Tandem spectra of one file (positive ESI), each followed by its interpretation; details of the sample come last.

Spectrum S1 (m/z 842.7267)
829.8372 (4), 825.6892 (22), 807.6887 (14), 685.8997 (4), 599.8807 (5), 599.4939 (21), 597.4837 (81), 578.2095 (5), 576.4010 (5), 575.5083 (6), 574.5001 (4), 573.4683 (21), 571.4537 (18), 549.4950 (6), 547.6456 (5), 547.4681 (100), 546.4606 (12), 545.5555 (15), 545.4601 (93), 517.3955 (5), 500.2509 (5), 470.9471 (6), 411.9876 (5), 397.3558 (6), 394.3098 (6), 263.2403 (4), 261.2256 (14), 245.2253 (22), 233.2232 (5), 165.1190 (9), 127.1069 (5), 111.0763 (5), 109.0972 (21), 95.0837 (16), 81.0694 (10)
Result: Mass differences fit H2O + NH3 to 807.6887. Main product ions: 597.4837 C39H65O4+, 245.2253 C18H29+, 81.0694 C6H9+. The ion is C53H96NO6+. Observed at 561 s.

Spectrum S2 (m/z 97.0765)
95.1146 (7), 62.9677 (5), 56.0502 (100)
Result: Ion formula probably C5H9N2+. A better scan would help confirm this. (p = 0.86). Observed at 563 s.

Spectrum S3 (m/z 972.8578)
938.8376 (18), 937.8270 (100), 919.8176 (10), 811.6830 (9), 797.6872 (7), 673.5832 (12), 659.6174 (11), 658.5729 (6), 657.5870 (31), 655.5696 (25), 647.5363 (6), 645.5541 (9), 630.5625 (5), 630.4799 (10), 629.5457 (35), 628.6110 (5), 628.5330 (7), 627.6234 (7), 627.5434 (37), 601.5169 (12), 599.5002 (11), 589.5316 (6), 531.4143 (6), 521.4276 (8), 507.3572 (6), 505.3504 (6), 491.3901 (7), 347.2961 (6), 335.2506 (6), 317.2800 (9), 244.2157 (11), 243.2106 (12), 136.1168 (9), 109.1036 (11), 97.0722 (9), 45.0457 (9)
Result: No formula scored well. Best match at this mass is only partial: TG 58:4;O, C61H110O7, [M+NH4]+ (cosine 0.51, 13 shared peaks). Observed at 570 s.

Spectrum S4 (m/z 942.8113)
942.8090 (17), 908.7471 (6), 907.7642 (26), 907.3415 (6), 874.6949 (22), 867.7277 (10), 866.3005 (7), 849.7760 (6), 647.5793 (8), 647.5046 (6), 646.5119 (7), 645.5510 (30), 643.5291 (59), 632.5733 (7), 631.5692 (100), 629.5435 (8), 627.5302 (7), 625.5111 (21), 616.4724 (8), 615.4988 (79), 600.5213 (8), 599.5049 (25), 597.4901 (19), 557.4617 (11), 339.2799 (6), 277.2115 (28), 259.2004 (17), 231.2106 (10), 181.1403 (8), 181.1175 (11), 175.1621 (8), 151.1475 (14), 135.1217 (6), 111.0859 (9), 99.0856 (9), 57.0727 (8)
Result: Peaks explained: 647.5793 C38H79O7+, 643.5291 C41H71O5+, 615.4988 C39H67O5+, 599.5049 C39H67O4+, 231.2106 C17H27+, 151.1475 C11H19+. Ion formula probably C59H108NO7+. Observed at 575 s.

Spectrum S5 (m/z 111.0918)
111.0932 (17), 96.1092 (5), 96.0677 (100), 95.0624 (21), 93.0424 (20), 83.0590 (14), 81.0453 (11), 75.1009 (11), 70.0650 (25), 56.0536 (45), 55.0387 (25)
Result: Mass differences fit C2H4 to 83.0590. The ion is C6H11N2+. Likely class: Azoles. A better scan would help confirm this. (p = 0.98). Observed at 587 s.

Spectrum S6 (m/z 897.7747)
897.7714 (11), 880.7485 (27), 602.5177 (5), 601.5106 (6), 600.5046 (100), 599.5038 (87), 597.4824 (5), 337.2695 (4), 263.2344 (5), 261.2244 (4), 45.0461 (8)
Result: The ion is C57H102NO6+. Likely class: Glycerolipids. What was isolated is the M+1 isotope of that ion. (p = 0.94). Observed at 590 s.

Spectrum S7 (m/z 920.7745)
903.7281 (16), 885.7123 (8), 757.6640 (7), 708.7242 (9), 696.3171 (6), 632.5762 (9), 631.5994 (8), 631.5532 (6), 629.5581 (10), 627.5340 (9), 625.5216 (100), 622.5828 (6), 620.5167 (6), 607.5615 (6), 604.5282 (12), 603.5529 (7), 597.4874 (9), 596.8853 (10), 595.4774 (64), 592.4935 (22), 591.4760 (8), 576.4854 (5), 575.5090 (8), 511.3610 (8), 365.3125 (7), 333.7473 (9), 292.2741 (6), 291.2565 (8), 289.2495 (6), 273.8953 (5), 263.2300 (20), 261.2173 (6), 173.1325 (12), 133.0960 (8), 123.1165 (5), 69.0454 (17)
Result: Fragments: 592.4935 C36H66NO5+, 173.1325 C13H17+. Ion formula probably C59H102NO6+. Observed at 591 s.

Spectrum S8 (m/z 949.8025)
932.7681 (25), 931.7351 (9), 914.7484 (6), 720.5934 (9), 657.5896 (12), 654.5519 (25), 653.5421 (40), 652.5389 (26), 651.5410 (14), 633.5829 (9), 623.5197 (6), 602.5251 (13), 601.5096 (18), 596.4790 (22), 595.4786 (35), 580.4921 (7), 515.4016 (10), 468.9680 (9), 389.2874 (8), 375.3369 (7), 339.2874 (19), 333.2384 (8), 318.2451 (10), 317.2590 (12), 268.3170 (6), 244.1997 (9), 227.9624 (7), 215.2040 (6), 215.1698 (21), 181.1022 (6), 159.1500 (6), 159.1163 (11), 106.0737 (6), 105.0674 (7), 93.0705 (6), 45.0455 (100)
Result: Ion formula probably C61H106NO6+. What was isolated is the M+1 isotope of that ion. Observed at 607 s.

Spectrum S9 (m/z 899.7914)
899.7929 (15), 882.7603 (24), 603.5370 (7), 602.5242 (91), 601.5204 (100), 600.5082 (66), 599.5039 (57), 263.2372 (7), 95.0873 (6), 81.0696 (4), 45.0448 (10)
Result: Mass differences fit NH3 to 882.7603. Ion formula probably C57H104NO6+. Observed at 613 s.

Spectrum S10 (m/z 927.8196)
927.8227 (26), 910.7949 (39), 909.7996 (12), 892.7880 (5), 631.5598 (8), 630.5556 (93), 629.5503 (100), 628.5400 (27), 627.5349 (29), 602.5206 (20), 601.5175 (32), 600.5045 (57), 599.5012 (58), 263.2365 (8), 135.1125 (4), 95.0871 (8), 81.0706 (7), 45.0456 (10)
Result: Ion formula probably C59H108NO6+. Observed at 636 s.

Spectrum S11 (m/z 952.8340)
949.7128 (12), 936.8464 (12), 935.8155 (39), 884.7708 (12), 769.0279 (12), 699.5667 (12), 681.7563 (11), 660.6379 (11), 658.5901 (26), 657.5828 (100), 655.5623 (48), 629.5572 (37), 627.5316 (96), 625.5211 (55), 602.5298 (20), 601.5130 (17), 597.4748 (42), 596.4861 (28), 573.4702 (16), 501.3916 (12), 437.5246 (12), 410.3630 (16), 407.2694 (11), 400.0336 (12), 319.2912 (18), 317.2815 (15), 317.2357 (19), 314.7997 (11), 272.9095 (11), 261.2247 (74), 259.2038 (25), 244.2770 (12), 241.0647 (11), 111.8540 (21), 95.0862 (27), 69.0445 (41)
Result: Mass differences fit C5H8 to 884.7708. Assigned ions: 657.5828 C43H77O4+, 627.5316 C41H71O4+. The ion is C61H110NO6+. Observed at 660 s.

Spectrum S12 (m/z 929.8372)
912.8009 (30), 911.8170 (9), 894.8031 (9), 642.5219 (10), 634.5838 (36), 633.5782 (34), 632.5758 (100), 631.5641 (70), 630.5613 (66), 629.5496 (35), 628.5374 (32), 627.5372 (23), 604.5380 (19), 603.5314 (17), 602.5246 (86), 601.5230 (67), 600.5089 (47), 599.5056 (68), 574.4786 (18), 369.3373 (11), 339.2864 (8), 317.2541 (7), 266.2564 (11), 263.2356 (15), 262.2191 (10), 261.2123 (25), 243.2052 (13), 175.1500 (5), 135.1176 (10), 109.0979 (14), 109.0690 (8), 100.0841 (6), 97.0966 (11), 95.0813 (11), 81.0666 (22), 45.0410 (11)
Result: Ion formula probably C59H110NO6+. What was isolated is the M+1 isotope of that ion. Observed at 674 s.

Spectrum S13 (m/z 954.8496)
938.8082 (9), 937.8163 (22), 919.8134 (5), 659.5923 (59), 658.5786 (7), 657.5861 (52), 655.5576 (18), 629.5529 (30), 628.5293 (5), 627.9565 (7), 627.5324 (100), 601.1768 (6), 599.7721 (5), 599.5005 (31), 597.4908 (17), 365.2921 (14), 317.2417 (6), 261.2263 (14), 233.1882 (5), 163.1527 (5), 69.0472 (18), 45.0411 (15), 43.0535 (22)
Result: Mass differences fit NH3 to 937.8163. The ion is C61H112NO6+. Likely class: Glycerolipids. A better scan would help confirm this. (p = 0.98). Observed at 678 s.

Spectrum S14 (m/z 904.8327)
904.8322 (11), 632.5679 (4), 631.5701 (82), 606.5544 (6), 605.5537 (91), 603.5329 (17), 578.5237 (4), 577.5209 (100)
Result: The ion is C57H110NO6+. A better scan would help confirm this. Observed at 679 s.

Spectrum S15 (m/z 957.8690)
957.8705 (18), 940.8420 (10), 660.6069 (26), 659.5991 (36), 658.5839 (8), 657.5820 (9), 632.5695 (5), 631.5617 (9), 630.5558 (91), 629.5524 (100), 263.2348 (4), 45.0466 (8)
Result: The ion is C61H114NO6+. What was isolated is the M+1 isotope of that ion. Observed at 679 s.

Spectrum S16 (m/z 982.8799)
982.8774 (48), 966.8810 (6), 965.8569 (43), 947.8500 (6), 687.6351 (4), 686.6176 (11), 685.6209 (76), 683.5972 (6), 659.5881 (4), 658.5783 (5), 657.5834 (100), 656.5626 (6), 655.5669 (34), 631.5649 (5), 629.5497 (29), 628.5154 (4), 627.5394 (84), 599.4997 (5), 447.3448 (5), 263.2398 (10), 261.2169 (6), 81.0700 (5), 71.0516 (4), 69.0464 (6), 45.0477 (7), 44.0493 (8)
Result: Peaks explained: 683.5972 C45H79O4+, 658.5783 C42H76NO4+, 656.5626 C42H74NO4+, 655.5669 C43H75O4+, 629.5497 C41H73O4+, 81.0700 C6H9+. The ion is C63H116NO6+. Likely class: Glycerolipids. (p = 0.95). Observed at 682 s.

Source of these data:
Organism: Arabidopsis thaliana
Sample: method: Q-TOF positive MS/MS; genotype: transgenic line 133 (introduced gene)
Title: Metabolomics Workbench ST000320 - GNPS - Single treatment gene impact on Arabidopsis metabolites
Accession: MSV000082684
